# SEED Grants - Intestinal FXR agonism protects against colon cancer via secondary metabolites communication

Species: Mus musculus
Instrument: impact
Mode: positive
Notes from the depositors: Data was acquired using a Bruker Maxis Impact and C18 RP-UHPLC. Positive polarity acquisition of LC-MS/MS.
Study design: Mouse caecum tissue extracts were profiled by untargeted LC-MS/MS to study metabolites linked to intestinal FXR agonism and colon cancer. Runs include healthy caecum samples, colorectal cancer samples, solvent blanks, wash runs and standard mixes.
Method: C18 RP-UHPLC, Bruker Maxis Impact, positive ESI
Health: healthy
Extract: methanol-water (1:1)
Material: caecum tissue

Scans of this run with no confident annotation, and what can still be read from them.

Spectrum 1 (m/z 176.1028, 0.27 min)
**> 70 %** 113.0705 [C5H9N2O+]
**10–30 %** 110.0971	114.0555 [C5H8NO2+]	114.0744	116.0702 [C5H10NO2+]	159.0765 [C6H11N2O3+]
**≤ 10 %** 84.0799 [C5H10N+]	84.1093	86.0608 [C4H8NO+]	96.0473	97.0301	98.0567	112.0871	112.1061	115.0507 [C4H7N2O2+]	120.0519	126.0538	130.0977 [C5H12N3O+]	156.9471	160.0498
ID: Likely Citrulline, NC(=O)NCCCC(N)C(=O)O (C6H13N3O3, [M+H]+). Class: Carboxylic acids and derivatives. Estimated probability 0.78.
Candidates for C6H13N3O3 [M+H]+, with the chance of each: Citrulline, NC(=O)NCCCC(N)C(=O)O 0.78; something else 0.22

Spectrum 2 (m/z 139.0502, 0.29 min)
**> 70 %** 93.0450 [C5H5N2+]
**30–70 %** 121.0398 [C6H5N2O+]
**10–30 %** 110.0358	119.0369	137.0458
**≤ 10 %** 81.0490	84.0324	94.0478	95.0277	95.0596 [C5H7N2+]	96.0437	96.0683	97.0376	111.0316	113.0389	120.0333	121.0821	122.0442	123.0478	139.0512
ID: Likely Urocanic acid, O=C(O)C=Cc1cnc[nH]1 (C6H6N2O2, [M+H]+). Class: Azoles. Estimated probability 0.83.
Candidates for C6H6N2O2 [M+H]+, with the chance of each: Urocanic acid, O=C(O)C=Cc1cnc[nH]1 0.83; 2-(1H-pyrimidin-6-ylidene)acetic acid, O=C(O)C=C1C=CN=CN1 0.06; something else 0.11

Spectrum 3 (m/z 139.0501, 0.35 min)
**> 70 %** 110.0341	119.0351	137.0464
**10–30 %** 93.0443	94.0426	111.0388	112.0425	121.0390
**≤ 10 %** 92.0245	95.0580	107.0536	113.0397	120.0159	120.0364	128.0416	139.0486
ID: Ion C6H7N2O2+, likely [M+H]+ of C6H6N2O2; structure open. Much of the strong signal is not assigned to this ion.

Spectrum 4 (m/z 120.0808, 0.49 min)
**> 70 %** 103.0546 [C8H7+]
**30–70 %** 91.0549 [C7H7+]
**10–30 %** 77.0396	102.0474	104.0566	118.0638	120.0802 [C8H10N+ precursor]
**≤ 10 %** 92.0575	117.0570
ID: Composition C8H10N+; not identified further. A better scan would help confirm this. Estimated probability 0.98.

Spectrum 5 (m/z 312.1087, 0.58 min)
**> 70 %** 132.0807 [C9H10N+]
**30–70 %** 130.0651 [C9H8N+]
**10–30 %** 105.0711	115.0550 [C9H7+]	117.0561	119.0504	123.0445 [C7H7O2+]	133.0847	136.0734	165.0544 [C9H9O3+]	178.0846	266.1026 [C13H16NO5+]	267.1039
**≤ 10 %** 91.0550 [C7H7+]	101.0641	105.0430	105.0961	117.0189 [C4H5O4+]	119.0705 [C5H11O3+]	120.0804 [C8H10N+]	132.1121	147.0424	149.0583	150.0915 [C9H12NO+]	163.0859	166.0583	202.0858 [C12H12NO2+]	209.0882	213.1194	216.0737	220.0950	222.9412	249.1635	251.0670	265.1155	268.1084
ID: Tentative composition C14H18NO7+. A better scan would help confirm this. Estimated probability 0.72.

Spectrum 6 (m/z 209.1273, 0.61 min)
**> 70 %** 149.1076 [C9H13N2+]
**30–70 %** 137.0454
**10–30 %** 146.0603 [C9H8NO+]	150.1107
**≤ 10 %** 105.0375	110.0359	118.0630	119.0417	120.0416	120.0773	128.0509	129.0532	132.0813	133.0751	134.0736	138.0152	138.0494	152.1288	162.0583	163.0586	163.0876	163.1214	167.0739	174.1011	188.9225	191.1187 [C11H15N2O+]	209.1290 [C11H17N2O2+ precursor]
ID: Tentative composition C11H17N2O2+. Estimated probability 0.76.

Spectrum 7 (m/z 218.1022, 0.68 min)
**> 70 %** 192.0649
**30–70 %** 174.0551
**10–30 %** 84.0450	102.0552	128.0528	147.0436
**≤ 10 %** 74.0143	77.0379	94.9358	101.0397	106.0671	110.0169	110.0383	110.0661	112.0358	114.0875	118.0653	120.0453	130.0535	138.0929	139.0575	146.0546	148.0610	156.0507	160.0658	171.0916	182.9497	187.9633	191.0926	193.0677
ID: Tentative composition C9H16NO5+. This spectrum alone may not be enough to confirm it. Much of the strong signal is not assigned to this ion.

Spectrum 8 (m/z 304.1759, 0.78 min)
**> 70 %** 217.1328 [C13H17N2O+]	245.1286 [C14H17N2O2+]
**10–30 %** 102.0916 [C5H12NO+]	120.0804 [C8H10N+]	126.0325	172.1151	175.0845 [C8H9N5+•]	302.1961
**≤ 10 %** 91.0538 [C7H7+]	102.0469	103.0568	108.0794	110.0601 [C6H8NO+]	130.0880	138.0849	144.0811 [C10H10N+]	155.1219	164.0883	176.0881	178.0963	181.0299	188.0670	191.0910	199.0441	199.1526	200.1028	218.1329	220.0389	226.1053	232.0345	238.0309	245.2156	246.1221	246.9227	249.0538	290.0270
ID: Likely N=C(N)NCCCC1NC(=O)C(Cc2ccccc2)NC1=O or a close isomer (C15H21N5O2, [M+H]+). Estimated probability 0.70.
Candidates for C15H21N5O2 [M+H]+, with the chance of each: N=C(N)NCCCC1NC(=O)C(Cc2ccccc2)NC1=O 0.70; something else 0.30

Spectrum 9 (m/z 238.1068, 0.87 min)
**> 70 %** 132.0802 [C9H10N+]
**30–70 %** 105.0701 [C8H9+]	130.0665
**10–30 %** 91.0543 [C7H7+]	103.0544 [C8H7+]	117.0576 [C8H7N+•]	119.0733 [C8H9N+•]
**≤ 10 %** 84.0455	92.0600	106.0760	107.0494	110.0715	115.0534 [C9H7+]	120.0807 [C8H10N+]	131.0682	132.1181	133.0826	135.0822	137.0692	139.0509	149.0826	160.0530	161.0550	177.0787	178.0503	178.0853	192.1040	193.1039	194.0288	196.1097	197.1248	208.0420	209.0506	213.0326
ID: [M+H]+ of C12H15NO4; a weak lead is 2-[(2-methoxyacetyl)amino]-3-phenylpropanoic acid, COCC(=O)NC(Cc1ccccc1)C(=O)O or something close to it. Class: Carboxylic acids and derivatives. Estimated probability 0.51.
Candidates for C12H15NO4 [M+H]+, with the chance of each: 2-[(2-methoxyacetyl)amino]-3-phenylpropanoic acid, COCC(=O)NC(Cc1ccccc1)C(=O)O 0.34; N-lactoyl-phenylalanine, CC(O)C(=O)NC(Cc1ccccc1)C(=O)O 0.05; something else 0.61

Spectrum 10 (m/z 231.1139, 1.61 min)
**> 70 %** 143.0722 [C10H9N+•]	158.0966 [C11H12N+]
**30–70 %** 168.0809 [C12H10N+]
**10–30 %** 130.0628	144.0789	154.0677	156.0782	157.0884 [C11H11N+•]	159.0974	167.0726 [C12H9N+•]	169.0858
**≤ 10 %** 93.0556	118.0588	128.0651	139.0491	142.0616	147.0650	162.9867	170.0933	170.9146	172.0466	173.9845	186.0483	190.9603	196.0729	203.9415
ID: Likely Tetrahydroharman-3-carboxylic acid, CC1NC(C(=O)O)Cc2c1[nH]c1ccccc21 or a close isomer (C13H14N2O2, [M+H]+). Class: Harmala alkaloids. Estimated probability 0.83.
Candidates for C13H14N2O2 [M+H]+, with the chance of each: Tetrahydroharman-3-carboxylic acid, CC1NC(C(=O)O)Cc2c1[nH]c1ccccc21 0.49; something else 0.51

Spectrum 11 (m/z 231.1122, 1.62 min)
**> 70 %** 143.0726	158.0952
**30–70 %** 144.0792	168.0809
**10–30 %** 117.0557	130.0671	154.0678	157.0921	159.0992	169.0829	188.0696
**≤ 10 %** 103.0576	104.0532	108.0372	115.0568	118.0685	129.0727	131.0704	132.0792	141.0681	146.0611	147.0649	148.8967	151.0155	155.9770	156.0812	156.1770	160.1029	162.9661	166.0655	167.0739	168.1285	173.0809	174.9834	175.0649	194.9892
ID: Composition C13H15N2O2+; not identified further. A better scan would help confirm this.

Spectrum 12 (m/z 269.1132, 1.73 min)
**> 70 %** 134.0966 [C9H12N+]	178.0860 [C10H12NO2+]
**30–70 %** 205.0983
**10–30 %** 135.0980	160.0767	161.1056	179.0899
**≤ 10 %** 86.0651	94.0657	108.0434	117.0688	118.0644	119.0728	132.0836	133.0859	161.0818	162.0902	209.0789
ID: Composition C12H17N2O5+; not identified further. A better scan would help confirm this. Estimated probability 0.95.

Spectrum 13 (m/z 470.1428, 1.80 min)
**> 70 %** 295.0931
**10–30 %** 176.0531	297.0814	313.1056
**≤ 10 %** 110.0914	111.0732	120.0434	130.0436	139.0472	143.1123	157.1369	163.0372	166.0669	178.0663	186.0747	201.0638	228.9954	230.0291 [C8H8NO7+]	280.0548	282.0218 [C7H4N7O6+]	284.0181	295.1454	296.1016	299.0825	306.9610	308.9738	314.1021	324.0872	326.1208	340.0520	341.0944	380.9934	417.6704	453.1197
ID: Tentative composition C20H20N7O7+. Class: Carboxylic acids and derivatives. Estimated probability 0.59.
Candidates for C20H19N7O7 [M+H]+, with the chance of each: N=c1nc(O)c2nc(CN(C=O)c3ccc(C(=O)NC(CCC(=O)O)C(=O)O)cc3)cnc2[nH]1 0.16; Nc1nc2ncc(CNc3ccc(C(=O)NC(CCC(=O)OC=O)C(=O)O)cc3)nc2c(=O)[nH]1 0.04; something else 0.80

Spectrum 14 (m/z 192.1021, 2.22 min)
**> 70 %** 192.1011 [C11H14NO2+ precursor]
**30–70 %** 134.0600 [C8H8NO+]	150.0915 [C9H12NO+]
**10–30 %** 108.0829	181.0756
**≤ 10 %** 77.0360	105.0730	106.0661	107.0600	107.0746	116.0538	117.0533	118.0659	120.0782	121.0942	122.0592 [C7H8NO+]	123.0735	129.0522	131.0530	132.0807 [C9H10N+]	135.0439 [C8H7O2+]	135.0623	136.0679	147.0363	149.0842 [C9H11NO+•]	151.0963	163.0618	164.0701 [C9H10NO2+]	173.0086	174.0889	175.0960
ID: Composition C11H14NO2+; not identified further. A better scan would help confirm this. Estimated probability 0.98.

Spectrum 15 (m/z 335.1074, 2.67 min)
**> 70 %** 289.1002 [C15H17N2O2S+]	335.1051 [C16H19N2O4S+ precursor]
**30–70 %** 128.0540
**10–30 %** 126.0388	159.0922 [C10H11N2+]	160.0442	173.0492	176.0688
**≤ 10 %** 86.0094	99.0247	124.1024	127.0494 [C5H7N2O2+]	144.0291 [C5H6NO4+]	145.0555	154.0353	162.0376 [C9H8NS+]	162.0628	176.0913 [C7H14NO4+]	177.0737 [C11H13S+]	186.0616	186.1249	187.1497	188.0711 [C11H10NO2+]	189.0670	190.0547	190.1285	191.0542	200.0381 [C8H10NO3S+]	215.0658	220.0382	226.0172 [C9H8NO4S+]	226.9928	244.0946	245.1039	290.0999	291.0798 [C14H15N2O3S+]
ID: [M+H]+ of C16H18N2O4S; a weak lead is Penicillin G, CC1(C)SC2C(NC(=O)Cc3ccccc3)C(=O)N2C1C(=O)O or something close to it. A better scan would help confirm this. Estimated probability 0.54.
Candidates for C16H18N2O4S [M+H]+, with the chance of each: Penicillin G, CC1(C)SC2C(NC(=O)Cc3ccccc3)C(=O)N2C1C(=O)O 0.54; benzylpenillic acid, CC1(C)SC2C(C(=O)O)N=C(Cc3ccccc3)N2C1C(=O)O 0.19; CC(C)(S)C(N=Cc1nc(Cc2ccccc2)oc1O)C(=O)O 0.03; something else 0.24

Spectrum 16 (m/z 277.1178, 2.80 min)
**> 70 %** 120.0803 [C8H10N+]
**10–30 %** 103.0582	121.0833
**≤ 10 %** 77.0397	84.0377	93.0704	101.0508	102.0451	119.0781	124.0687	124.0871	135.0932	136.0740	137.0616	151.0810	159.0913 [C10H11N2+]	164.0489	166.0909	171.0649 [C8H11O4+]	176.0864	178.0532	182.0109	185.0978	186.0966	194.0337	198.0441	201.0274	203.0860	206.0248	210.9763	211.1339	217.0482	219.0581	225.0355	226.0293	257.0885
ID: Ion C14H17N2O4+, likely [M+H]+ of C14H16N2O4; structure open. Class: Carboxylic acids and derivatives. Estimated probability 0.87.
